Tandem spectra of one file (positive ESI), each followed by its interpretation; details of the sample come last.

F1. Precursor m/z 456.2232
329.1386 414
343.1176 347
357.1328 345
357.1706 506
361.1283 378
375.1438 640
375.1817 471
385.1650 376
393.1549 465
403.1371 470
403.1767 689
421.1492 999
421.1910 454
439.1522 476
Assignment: Ion C22H34NO9+, likely [M+NH4]+ of C22H30O9; structure open. Elutes at 5.5 min.
Fragment ions: 329.1386 C19H21O5+; 343.1176 C19H19O6+; 357.1328 C20H21O6+ (C2H13NO3 lost); 357.1706 C21H25O5+ (CH9NO4 lost); 361.1283 C19H21O7+ (C3H13NO2 lost); 375.1438 C20H23O7+ (C2H11NO2 lost); 385.1650 C22H25O6+ (H9NO3 lost); 393.1549 C20H25O8+ (C2H9NO lost); 403.1767 C22H27O7+ (2 H2O + NH3 lost)

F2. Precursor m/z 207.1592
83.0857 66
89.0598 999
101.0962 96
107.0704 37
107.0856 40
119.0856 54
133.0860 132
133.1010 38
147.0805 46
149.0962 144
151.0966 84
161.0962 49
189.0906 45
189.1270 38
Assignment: Likely Triethylene glycol monobutyl ether, CCCCOCCOCCOCCO or a close isomer (C10H22O4, [M+H]+). Likely class: Organooxygen compounds. Elutes at 5.6 min.
Ranked candidates for C10H22O4 [M+H]+: 18% Triethylene glycol monobutyl ether, CCCCOCCOCCOCCO; 82% not listed
Fragment ions: 83.0857 C6H11+; 89.0598 C4H9O2+; 101.0962 C6H13O+; 107.0856 C8H11+; 119.0856 C9H11+ (CH12O4 lost); 133.0860 C6H13O3+ (C4H10O lost); 151.0966 C6H15O4+ (C4H8 lost)

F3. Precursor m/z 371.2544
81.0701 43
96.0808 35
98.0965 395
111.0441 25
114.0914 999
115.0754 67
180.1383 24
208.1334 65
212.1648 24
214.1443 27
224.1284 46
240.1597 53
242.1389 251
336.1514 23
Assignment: Ion C19H35N2O5+, likely [M+H]+ of C19H34N2O5; structure open. Likely class: Fatty Acyls. Elutes at 5.6 min.
Fragment ions: 81.0701 C6H9+; 98.0965 C6H12N+; 114.0914 C6H12NO+; 115.0754 C6H11O2+; 208.1334 C12H18NO2+; 224.1284 C12H18NO3+; 240.1597 C13H22NO3+; 242.1389 C12H20NO4+

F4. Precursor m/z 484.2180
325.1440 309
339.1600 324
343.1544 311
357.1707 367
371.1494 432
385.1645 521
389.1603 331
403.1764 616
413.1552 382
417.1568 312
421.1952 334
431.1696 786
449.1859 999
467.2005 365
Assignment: Ion formula C23H34NO10+; adduct and structure open. Elutes at 5.6 min.
Fragment ions: 325.1440 C20H21O4+; 339.1600 C21H23O4+; 343.1544 C20H23O5+; 357.1707 C21H25O5+; 371.1494 C21H23O6+; 385.1645 C22H25O6+ (CH9NO4 lost); 389.1603 C21H25O7+ (C2H9NO3 lost); 403.1764 C22H27O7+ (CH7NO3 lost); 421.1952 C18H31NO10+•; 431.1696 C23H27O8+ (2 H2O + NH3 lost)

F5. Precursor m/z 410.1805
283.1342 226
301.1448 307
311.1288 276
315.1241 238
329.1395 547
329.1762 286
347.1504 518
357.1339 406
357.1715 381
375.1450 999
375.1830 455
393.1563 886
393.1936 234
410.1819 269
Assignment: Ion C20H28NO8+, likely [M+NH4]+ of C20H24O8; structure open. Elutes at 5.7 min.

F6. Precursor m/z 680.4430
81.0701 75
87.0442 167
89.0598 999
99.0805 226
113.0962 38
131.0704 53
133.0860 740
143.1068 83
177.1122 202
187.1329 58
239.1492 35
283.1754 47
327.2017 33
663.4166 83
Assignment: Tentatively OCCOCCOCCOCCOCCOCCOCCCCOCCOCCOCCOCCOCCOCCOCCO or a related isomer (C30H62O15, [M+NH4]+). Likely class: Organooxygen compounds. Elutes at 5.7 min.
Ranked candidates for C30H62O15 [M+NH4]+: 30% CCOCCOCCOCCOCCOCCOCCOCCOCCOCCOCCOCCOCCOCCOCCO; 17% OCCOCCOCCOCCOCCOCCOCCCCOCCOCCOCCOCCOCCOCCOCCO; 53% not listed
Fragment ions: 81.0701 C6H9+; 87.0442 C4H7O2+; 89.0598 C4H9O2+; 99.0805 C6H11O+; 131.0704 C6H11O3+; 133.0860 C6H13O3+; 143.1068 C8H15O2+; 177.1122 C8H17O4+; 187.1329 C10H19O3+; 283.1754 C12H27O7+; 663.4166 C30H63O15+ (NH3 lost)

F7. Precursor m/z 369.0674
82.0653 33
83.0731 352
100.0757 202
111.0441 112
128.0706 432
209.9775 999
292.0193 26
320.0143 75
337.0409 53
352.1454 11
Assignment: Tentative formulas, best first: C16H18ClN2O4S+ (score 0.52, explains 97%). If right, neutral C16H17ClN2O4S, [M+H]+. Assuming C16H18ClN2O4S+: fragment formulas: 337.0409 C15H14ClN2O3S+, 320.0143 C15H11ClNO3S+, 209.9775 C9H5ClNOS+, 128.0706 C6H10NO2+, 111.0441 C6H7O2+, 100.0757 C5H10NO+. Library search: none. Elutes at 5.7 min.

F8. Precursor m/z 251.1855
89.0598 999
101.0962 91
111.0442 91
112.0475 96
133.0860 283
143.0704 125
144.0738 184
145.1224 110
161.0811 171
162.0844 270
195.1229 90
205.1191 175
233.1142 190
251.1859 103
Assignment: Tentatively Tetraethyleneglycol monobutyl ether, CCCCOCCOCCOCCOCCO (C12H26O5, [M+H]+). Likely class: Organooxygen compounds. Elutes at 5.7 min.
Ranked candidates for C12H26O5 [M+H]+: 52% Tetraethyleneglycol monobutyl ether, CCCCOCCOCCOCCOCCO; 48% not listed
Fragment ions: 89.0598 C4H9O2+; 101.0962 C6H13O+; 111.0442 C6H7O2+; 133.0860 C6H13O3+; 145.1224 C8H17O2+; 195.1229 C8H19O5+ (C4H8 lost); 251.1859 C12H27O5+ (precursor)

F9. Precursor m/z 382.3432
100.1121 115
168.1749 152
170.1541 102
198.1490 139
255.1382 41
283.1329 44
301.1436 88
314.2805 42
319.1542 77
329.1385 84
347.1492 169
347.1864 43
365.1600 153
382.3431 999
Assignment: Tentative composition C22H44N3O2+. This scan alone may not settle the call. Elutes at 5.7 min.

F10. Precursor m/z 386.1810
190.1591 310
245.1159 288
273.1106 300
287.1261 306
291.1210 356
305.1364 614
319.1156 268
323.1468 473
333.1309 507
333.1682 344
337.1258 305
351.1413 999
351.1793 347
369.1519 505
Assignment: Ion formula C18H28NO8+; adduct and structure open. This scan alone may not settle the call. Elutes at 5.8 min.

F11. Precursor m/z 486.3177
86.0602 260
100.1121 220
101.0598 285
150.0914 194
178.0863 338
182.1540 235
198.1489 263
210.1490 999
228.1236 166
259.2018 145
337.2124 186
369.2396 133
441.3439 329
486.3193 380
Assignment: Ion C24H44N3O7+, likely [M+H]+ of C24H43N3O7; structure open. Elutes at 5.9 min.
Fragment ions: 86.0602 C4H8NO+; 100.1121 C6H14N+; 101.0598 C5H9O2+; 150.0914 C9H12NO+; 178.0863 C10H12NO2+; 182.1540 C11H20NO+; 198.1489 C11H20NO2+; 210.1490 C12H20NO2+; 228.1236 C11H18NO4+; 259.2018 C13H27N2O3+; 337.2124 C18H29N2O4+; 369.2396 C19H33N2O5+; 486.3193 C24H44N3O7+ (precursor)

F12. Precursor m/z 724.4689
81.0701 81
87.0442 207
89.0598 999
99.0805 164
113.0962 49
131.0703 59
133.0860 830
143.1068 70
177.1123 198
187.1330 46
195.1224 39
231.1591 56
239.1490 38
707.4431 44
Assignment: Tentative composition C32H70NO16+. Elutes at 5.9 min.
Ranked candidates for C32H66O16 [M+NH4]+: 11% OCCOCCOCCOCCOCCOCCOCCOCCCCOCCOCCOCCOCCOCCOCCOCCO (in silico); 4% CCOCCOCCOCCOCCOCCOCCOCCOCCOCCOCCOCCOCCOCCOCCOCCO; 85% not listed
Fragment ions: 81.0701 C6H9+; 87.0442 C4H7O2+; 89.0598 C4H9O2+; 99.0805 C6H11O+; 113.0962 C7H13O+; 131.0703 C6H11O3+; 133.0860 C6H13O3+; 143.1068 C8H15O2+; 177.1123 C8H17O4+; 187.1330 C10H19O3+; 231.1591 C12H23O4+; 707.4431 C32H67O16+ (NH3 lost)

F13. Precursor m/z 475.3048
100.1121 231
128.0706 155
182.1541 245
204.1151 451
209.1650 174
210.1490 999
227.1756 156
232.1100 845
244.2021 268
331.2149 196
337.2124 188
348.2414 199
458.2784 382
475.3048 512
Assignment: Precursor loses NH3 to 458.2784. Small ions: 128.0706 C6H10NO2+, 100.1121 C6H14N+. Tentative formulas, best first: C27H40N4NaO2+ (score 0.41, explains 100%). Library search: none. Elutes at 5.9 min.

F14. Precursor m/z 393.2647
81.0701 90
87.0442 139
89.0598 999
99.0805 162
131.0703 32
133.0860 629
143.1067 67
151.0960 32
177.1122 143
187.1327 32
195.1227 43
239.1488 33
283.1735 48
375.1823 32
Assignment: Small ions: 143.1067 C8H15O2+, 133.0860 C6H13O3+, 99.0805 C6H11O+, 89.0598 C4H9O2+, 87.0442 C4H7O2+, 81.0701 C6H9+. Possible markers: 133.0860 (polyethylene glycol unit), 89.0598 (polyethylene glycol unit). Tentative formulas, best first: C23H37O5+ (score 0.32, explains 76%). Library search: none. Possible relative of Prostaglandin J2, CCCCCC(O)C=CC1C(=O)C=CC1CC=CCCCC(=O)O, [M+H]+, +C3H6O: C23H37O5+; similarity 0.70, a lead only. Elutes at 5.9 min.

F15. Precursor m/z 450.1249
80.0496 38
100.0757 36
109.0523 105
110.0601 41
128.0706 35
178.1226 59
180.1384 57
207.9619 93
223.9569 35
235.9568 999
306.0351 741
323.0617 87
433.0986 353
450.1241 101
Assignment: Precursor loses NH3 to 433.0986. Tentative formulas, best first: C21H25ClN3O4S+ (score 0.64, explains 94%). Assuming C21H25ClN3O4S+: main product ions: 433.0986 C21H22ClN2O4S+, 323.0617 C15H16ClN2O2S+, 306.0351 C15H13ClNO2S+, 180.1384 C11H18NO+, 178.1226 C11H16NO+, 110.0601 C6H8NO+, 109.0523 C3H10ClN2+. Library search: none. Elutes at 5.9 min.

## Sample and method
Source given for the study: environmental samples
Instrument: Q Exactive
Study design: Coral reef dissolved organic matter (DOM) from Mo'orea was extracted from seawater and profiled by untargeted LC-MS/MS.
Material: seawater DOM (PPL extract)
Setting: coral reef, Mo'orea
Method: Q Exactive LC-MS/MS, PPL extract
Dataset: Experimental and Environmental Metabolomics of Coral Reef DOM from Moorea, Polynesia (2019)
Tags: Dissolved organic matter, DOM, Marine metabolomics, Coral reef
